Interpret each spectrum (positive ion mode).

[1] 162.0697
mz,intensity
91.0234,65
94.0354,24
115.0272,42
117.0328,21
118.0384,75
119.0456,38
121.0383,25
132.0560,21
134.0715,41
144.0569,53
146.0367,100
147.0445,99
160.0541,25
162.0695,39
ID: Unassigned. tR 20 s.

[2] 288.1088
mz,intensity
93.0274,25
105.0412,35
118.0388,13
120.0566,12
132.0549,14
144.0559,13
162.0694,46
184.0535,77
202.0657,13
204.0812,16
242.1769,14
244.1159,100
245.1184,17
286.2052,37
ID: Low-mass fragments fit 144.0559 C8H6N3+. tR 21 s.

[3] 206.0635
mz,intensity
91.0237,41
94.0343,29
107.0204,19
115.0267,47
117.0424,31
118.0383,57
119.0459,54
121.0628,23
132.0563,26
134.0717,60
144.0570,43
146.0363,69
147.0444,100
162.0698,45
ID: No annotation. tR 23 s.

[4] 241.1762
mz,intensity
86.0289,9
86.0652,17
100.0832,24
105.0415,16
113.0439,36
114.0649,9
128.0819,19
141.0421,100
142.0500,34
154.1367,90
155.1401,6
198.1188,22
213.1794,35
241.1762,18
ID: Low-mass fragments fit 128.0819 C5H10N3O+. tR 25 s.

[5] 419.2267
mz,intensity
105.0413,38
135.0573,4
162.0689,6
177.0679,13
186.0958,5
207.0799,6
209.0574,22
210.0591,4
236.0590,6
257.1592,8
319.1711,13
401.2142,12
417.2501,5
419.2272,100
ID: Losses from the precursor: H2O to 401.2142. tR 27 s.

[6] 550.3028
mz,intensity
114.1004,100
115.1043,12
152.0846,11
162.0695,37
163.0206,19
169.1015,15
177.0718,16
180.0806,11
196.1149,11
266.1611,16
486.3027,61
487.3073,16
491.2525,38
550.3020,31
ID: Low-mass fragments fit 169.1015 C13H13+. tR 31 s.

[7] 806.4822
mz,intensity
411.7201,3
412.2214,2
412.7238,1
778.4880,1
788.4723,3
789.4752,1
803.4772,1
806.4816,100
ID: Losses from the precursor: H2O to 788.4723, CO to 778.4880. tR 48 s.

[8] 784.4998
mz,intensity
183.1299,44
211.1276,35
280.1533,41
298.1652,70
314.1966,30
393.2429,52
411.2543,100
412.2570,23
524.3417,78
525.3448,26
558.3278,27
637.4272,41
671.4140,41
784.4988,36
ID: Unassigned. tR 51 s.

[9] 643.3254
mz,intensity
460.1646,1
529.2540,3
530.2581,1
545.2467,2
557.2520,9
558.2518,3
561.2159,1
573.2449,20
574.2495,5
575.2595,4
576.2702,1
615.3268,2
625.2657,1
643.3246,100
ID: Ion formula probably C30H48N6NaO6S+. A better scan would help confirm this. tR 53 s.
Fragment ions: 460.1646: C21H26N5O5S+; 573.2449: C25H38N6NaO6S+ (loss of C5H10); 643.3246: C30H48N6NaO6S+ (precursor)

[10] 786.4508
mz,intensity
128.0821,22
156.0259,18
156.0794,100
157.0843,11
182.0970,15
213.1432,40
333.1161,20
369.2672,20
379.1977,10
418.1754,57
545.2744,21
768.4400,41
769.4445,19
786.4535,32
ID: Losses from the precursor: H2O to 768.4400. Low-mass fragments fit 128.0821 C5H10N3O+. tR 72 s.

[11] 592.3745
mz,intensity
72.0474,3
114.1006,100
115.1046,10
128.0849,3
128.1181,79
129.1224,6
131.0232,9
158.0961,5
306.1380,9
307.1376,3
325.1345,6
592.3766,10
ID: Low-mass fragments fit 158.0961 C11H12N+, 128.1181 C6H14N3+. tR 83 s.

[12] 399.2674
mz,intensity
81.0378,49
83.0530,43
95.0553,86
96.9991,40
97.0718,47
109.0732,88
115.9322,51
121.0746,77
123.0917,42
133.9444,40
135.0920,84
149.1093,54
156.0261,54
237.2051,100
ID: Low-mass fragments fit 135.0920 C8H11N2+, 123.0917 C7H11N2+. tR 97 s.

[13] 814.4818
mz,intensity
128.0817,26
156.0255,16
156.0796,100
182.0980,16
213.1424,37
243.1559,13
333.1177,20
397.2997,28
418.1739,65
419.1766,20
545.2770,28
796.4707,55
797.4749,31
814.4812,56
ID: Losses from the precursor: H2O to 796.4707. Low-mass fragments fit 128.0817 C5H10N3O+. tR 110 s.

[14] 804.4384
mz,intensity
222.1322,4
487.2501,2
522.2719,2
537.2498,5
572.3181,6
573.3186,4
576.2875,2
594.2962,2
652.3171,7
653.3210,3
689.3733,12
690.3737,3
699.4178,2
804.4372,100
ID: No annotation. tR 131 s.

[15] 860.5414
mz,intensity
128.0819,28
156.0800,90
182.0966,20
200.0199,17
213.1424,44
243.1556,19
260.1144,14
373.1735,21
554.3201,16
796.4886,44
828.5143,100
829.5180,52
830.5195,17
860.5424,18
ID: Losses from the precursor: CH4O to 828.5143. Low-mass fragments fit 128.0819 C5H10N3O+. tR 140 s.

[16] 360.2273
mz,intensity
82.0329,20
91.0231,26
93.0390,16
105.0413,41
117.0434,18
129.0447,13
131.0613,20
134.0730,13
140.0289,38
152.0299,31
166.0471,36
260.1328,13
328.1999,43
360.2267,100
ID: Losses from the precursor: CH4O to 328.1999. Low-mass fragments fit 129.0447 C8H5N2+. tR 145 s.

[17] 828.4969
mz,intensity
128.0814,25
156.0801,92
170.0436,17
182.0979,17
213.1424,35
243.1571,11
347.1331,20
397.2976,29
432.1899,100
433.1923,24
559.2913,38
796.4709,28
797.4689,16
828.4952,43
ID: Losses from the precursor: CH4O to 796.4709. Low-mass fragments fit 128.0814 C5H10N3O+. tR 145 s.

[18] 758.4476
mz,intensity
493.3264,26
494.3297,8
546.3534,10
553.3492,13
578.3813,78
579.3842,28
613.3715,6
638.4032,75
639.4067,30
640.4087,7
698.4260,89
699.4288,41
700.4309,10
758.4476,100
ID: Losses from the precursor: C2H4O2 to 698.4260, C6H12O6 to 578.3813. tR 154 s.

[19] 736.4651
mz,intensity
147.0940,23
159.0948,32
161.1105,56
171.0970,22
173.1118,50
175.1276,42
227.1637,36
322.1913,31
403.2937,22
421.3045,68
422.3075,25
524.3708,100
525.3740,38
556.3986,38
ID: Losses from the precursor: C6H12O6 to 556.3986. tR 156 s.

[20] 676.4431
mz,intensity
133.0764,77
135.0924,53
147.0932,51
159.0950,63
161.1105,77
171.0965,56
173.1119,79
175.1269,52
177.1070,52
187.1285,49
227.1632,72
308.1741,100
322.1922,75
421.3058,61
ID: Low-mass fragments fit 133.0764 C8H9N2+. tR 180 s.

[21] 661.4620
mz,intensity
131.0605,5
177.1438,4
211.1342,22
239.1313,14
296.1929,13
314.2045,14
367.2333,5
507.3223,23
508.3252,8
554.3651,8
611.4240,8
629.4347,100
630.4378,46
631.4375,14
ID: Losses from the precursor: CH4O to 629.4347. Low-mass fragments fit 131.0605 C8H7N2+. tR 183 s.

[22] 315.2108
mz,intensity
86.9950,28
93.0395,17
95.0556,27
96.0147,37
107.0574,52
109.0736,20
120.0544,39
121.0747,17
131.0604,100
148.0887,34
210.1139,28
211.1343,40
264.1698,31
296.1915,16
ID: Unknown. tR 184 s.

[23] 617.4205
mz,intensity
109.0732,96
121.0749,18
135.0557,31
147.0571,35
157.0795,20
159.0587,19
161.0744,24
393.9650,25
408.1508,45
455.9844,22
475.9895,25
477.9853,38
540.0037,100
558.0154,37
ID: Unknown. tR 207 s.

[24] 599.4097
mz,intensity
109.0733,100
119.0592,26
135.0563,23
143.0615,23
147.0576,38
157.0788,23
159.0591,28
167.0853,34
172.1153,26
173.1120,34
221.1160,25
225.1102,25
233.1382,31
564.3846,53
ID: Unknown. tR 207 s.

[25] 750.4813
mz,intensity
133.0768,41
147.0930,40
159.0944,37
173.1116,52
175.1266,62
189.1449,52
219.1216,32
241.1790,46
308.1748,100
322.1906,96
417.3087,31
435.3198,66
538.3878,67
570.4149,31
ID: Losses from the precursor: C6H12O6 to 570.4149. tR 209 s.

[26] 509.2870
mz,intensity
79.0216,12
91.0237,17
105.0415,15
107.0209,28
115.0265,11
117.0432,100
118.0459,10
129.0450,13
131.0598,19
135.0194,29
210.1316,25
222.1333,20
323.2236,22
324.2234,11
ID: Low-mass fragments fit 131.0598 C8H7N2+, 129.0450 C8H5N2+. tR 214 s.

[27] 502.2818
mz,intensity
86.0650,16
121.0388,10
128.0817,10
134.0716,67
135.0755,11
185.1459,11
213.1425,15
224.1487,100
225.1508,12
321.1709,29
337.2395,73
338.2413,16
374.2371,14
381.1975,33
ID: Low-mass fragments fit 134.0716 C7H8N3+, 128.0817 C5H10N3O+. tR 228 s.

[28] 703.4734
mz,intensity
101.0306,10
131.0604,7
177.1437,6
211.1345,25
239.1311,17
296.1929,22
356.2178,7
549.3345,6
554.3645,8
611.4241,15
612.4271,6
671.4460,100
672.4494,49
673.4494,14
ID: Losses from the precursor: CH4O to 671.4460. Low-mass fragments fit 131.0604 C8H7N2+. tR 232 s.

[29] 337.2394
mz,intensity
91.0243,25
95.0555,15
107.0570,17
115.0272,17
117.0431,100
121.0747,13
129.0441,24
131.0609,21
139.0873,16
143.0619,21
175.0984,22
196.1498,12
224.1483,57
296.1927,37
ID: Low-mass fragments fit 131.0609 C8H7N2+, 129.0441 C8H5N2+. tR 233 s.

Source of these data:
Organism or sample type: Moorena bouillonii
Mass spectrometer: impact HD
Study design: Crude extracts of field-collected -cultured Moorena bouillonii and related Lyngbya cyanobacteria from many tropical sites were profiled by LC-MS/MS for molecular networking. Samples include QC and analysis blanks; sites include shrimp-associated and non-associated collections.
Sample metadata: shrimp association: nonshrimp; setting: Guam; material: cyanobacterial biomass; latitude and longitude as deposited: 13.44 N, 144.64 E; extract: dichloromethane-methanol (2:1)
Project: Moorena bouillonii extracts
Tags: Cyanobacterium, Moorena bouillonii
MassIVE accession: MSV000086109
